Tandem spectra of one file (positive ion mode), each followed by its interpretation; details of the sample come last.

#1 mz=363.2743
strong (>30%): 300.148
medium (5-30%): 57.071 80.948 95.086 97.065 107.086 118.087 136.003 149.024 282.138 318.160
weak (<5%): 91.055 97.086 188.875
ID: Ion formula C19H39O6+; adduct and structure open. A better scan would help confirm this. Much of the strong signal is not assigned to this ion. It comes off at 3.0 min.

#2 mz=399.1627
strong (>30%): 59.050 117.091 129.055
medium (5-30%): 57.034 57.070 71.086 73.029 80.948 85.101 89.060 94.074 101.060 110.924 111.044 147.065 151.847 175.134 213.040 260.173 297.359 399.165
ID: Ion C17H28NaO9+, likely [M+Na]+ of C17H28O9; structure open. Likely class: Carboxylic acids and derivatives. A better scan would help confirm this. It comes off at 3.1 min.
Fragment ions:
  399.165 = C17H28NaO9+ precursor
  213.040 = C9H9O6+
  175.134 = C9H19O3+
  147.065 = C6H11O4+
  129.055 = C6H9O3+
  117.091 = C6H13O2+
  111.044 = C6H7O2+
  101.060 = C5H9O2+
  89.060 = C4H9O2+
  85.101 = C6H13+
  73.029 = C3H5O2+
  71.086 = C5H11+
  59.050 = C3H7O+
  57.070 = C4H9+
  57.034 = C3H5O+
Structure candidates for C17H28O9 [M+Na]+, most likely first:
  COC(=O)CC(C)OC(=O)CC(C)OC(=O)CC(C)OC(=O)CC(C)O (in silico), p=0.18
  none of these, p=0.82

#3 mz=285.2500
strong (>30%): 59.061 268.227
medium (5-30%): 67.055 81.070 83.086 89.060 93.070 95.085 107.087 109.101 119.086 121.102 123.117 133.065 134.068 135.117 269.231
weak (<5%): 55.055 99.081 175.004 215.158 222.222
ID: Small ions: 83.086 C6H11+, 81.070 C6H9+, 67.055 C5H7+, 59.061 C2H7N2+. No confident formula. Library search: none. It comes off at 3.3 min.

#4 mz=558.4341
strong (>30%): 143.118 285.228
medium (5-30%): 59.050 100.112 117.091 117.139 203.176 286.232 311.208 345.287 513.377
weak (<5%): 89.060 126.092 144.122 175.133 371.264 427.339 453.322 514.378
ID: Mass differences fit C2H7N to 513.377. Small ions: 143.118 C7H15N2O+, 117.139 C6H17N2+, 117.091 C6H13O2+, 100.112 C6H14N+, 59.050 C3H7O+. No confident formula. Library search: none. It comes off at 3.4 min.

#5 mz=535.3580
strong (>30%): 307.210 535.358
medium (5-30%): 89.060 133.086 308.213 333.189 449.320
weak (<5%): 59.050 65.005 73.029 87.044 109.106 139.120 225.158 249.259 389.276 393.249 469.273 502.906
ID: Ion C25H48N6NaO5+, likely [M+Na]+ of C25H48N6O5; structure open. It comes off at 3.5 min.
Fragment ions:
  535.358 = C25H48N6NaO5+ precursor
  449.320 = C21H42N6NaO3+
Structure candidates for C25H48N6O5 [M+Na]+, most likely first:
  CC(C)OC(=O)NCCCCCCNC(=O)NCCCCCCNC(=O)NCCCCCCN=C=O (in silico), p=0.14
  none of these, p=0.86

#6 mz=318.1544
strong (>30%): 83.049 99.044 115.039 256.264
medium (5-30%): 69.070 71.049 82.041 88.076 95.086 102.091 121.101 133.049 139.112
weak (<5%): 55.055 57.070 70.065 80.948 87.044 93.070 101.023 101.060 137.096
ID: Best ion formula, uncertain: C14H24NO7+. It comes off at 3.5 min.
Fragment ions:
  139.112 = C9H15O+
  133.049 = C5H9O4+
  121.101 = C9H13+
  115.039 = C5H7O3+
  101.023 = C4H5O3+
  99.044 = C5H7O2+
  95.086 = C7H11+
  83.049 = C5H7O+
  71.049 = C4H7O+
  69.070 = C5H9+
  57.070 = C4H9+
  55.055 = C4H7+

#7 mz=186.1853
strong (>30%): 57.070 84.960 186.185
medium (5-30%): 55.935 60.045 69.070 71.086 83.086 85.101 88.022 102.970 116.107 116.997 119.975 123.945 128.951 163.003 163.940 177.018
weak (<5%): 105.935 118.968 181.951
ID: Ion C11H24NO+, likely [M+H]+ of C11H23NO; structure open. It comes off at 3.6 min.

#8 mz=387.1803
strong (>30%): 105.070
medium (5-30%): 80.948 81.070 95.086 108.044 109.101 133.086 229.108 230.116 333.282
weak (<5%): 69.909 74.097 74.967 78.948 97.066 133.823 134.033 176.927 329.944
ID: Ion C22H27O6+, likely [M+H]+ of C22H26O6; structure open. A better scan would help confirm this. It comes off at 3.6 min.
Fragment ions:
  229.108 = C11H17O5+
  109.101 = C8H13+
  105.070 = C8H9+
  97.066 = C6H9O+
  95.086 = C7H11+
  81.070 = C6H9+
Structure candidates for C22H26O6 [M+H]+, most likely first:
  Cc1ccc(C2OC3COC(c4ccc(C)cc4)OC3C(C(O)CO)O2)cc1, p=0.36
  CC1(c2ccccc2)OC2COC(C)(c3ccccc3)OC2C(C(O)CO)O1, p=0.05
  Cc1ccc(COC2OC3COC(c4ccc(C)cc4)OC3C(O)C2O)cc1, p=0.05
  Cc1ccc(C2OCC(C3OC(c4ccc(C)cc4)OC3C(O)CO)O2)cc1, p=0.04
  Tofogliflozin, CCc1ccc(Cc2ccc3c(c2)C2(OC3)OC(CO)C(O)C(O)C2O)cc1, p=0.03
  none of these, p=0.47

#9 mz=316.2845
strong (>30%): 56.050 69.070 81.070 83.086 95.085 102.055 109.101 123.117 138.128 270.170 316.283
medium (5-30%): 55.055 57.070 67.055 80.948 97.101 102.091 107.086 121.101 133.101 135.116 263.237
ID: Best ion formula, uncertain: C18H38NO3+. A better scan would help confirm this. It comes off at 3.7 min.
Fragment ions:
  316.283 = C18H38NO3+ precursor
  263.237 = C18H31O+
  135.116 = C10H15+
  133.101 = C10H13+
  123.117 = C9H15+
  121.101 = C9H13+
  109.101 = C8H13+
  107.086 = C8H11+
  97.101 = C7H13+
  95.085 = C7H11+
  83.086 = C6H11+
  81.070 = C6H9+
  69.070 = C5H9+
  67.055 = C5H7+
  57.070 = C4H9+
  55.055 = C4H7+

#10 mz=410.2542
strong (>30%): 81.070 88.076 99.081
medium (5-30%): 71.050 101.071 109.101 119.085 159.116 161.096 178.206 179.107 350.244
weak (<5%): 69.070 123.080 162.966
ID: Best ion formula, uncertain: C22H36NO6+. It comes off at 3.8 min.
Fragment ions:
  179.107 = C11H15O2+
  161.096 = C11H13O+
  159.116 = C12H15+
  123.080 = C8H11O+
  119.085 = C9H11+
  109.101 = C8H13+
  99.081 = C6H11O+
  88.076 = C4H10NO+
  81.070 = C6H9+
  71.050 = C4H7O+
  69.070 = C5H9+

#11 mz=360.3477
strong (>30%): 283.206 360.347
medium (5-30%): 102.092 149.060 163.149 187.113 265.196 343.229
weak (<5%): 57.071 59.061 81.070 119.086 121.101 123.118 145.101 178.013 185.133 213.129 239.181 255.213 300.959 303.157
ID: Best ion formula, uncertain: C21H46NO3+. A better scan would help confirm this. It comes off at 4.0 min.

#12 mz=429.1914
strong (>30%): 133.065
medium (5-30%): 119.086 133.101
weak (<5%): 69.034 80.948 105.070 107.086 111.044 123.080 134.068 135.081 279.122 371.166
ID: Best ion formula, uncertain: C24H29O7+. It comes off at 4.1 min.
Fragment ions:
  279.122 = C15H19O5+
  133.101 = C10H13+
  133.065 = C9H9O+
  119.086 = C9H11+
  111.044 = C6H7O2+
  105.070 = C8H9+

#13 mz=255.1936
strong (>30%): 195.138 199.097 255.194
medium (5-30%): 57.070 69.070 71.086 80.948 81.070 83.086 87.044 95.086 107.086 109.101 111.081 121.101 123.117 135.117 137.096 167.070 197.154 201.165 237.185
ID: Small ions: 135.117 C10H15+, 121.101 C9H13+, 109.101 C8H13+, 95.086 C7H11+, 87.044 C4H7O2+, 71.086 C5H11+, 57.070 C4H9+. No confident formula. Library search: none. It comes off at 4.1 min.

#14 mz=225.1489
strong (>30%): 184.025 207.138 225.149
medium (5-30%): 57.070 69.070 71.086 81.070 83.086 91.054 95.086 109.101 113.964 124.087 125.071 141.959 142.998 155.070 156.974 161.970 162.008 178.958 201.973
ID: Best ion formula, uncertain: C13H21O3+. It comes off at 4.1 min.

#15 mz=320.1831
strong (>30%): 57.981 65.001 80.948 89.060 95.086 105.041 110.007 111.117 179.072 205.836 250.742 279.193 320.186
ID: Ion formula C16H27NNaO4+; adduct and structure open. This ion alone may not settle the call. It comes off at 4.1 min.

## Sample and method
Source given for the study: environmental samples
Acquired on: Q Exactive
Preparation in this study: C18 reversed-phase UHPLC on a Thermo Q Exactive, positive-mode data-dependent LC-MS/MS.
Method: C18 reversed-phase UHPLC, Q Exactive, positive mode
Dataset: EMP 500 Metabolomics
MassIVE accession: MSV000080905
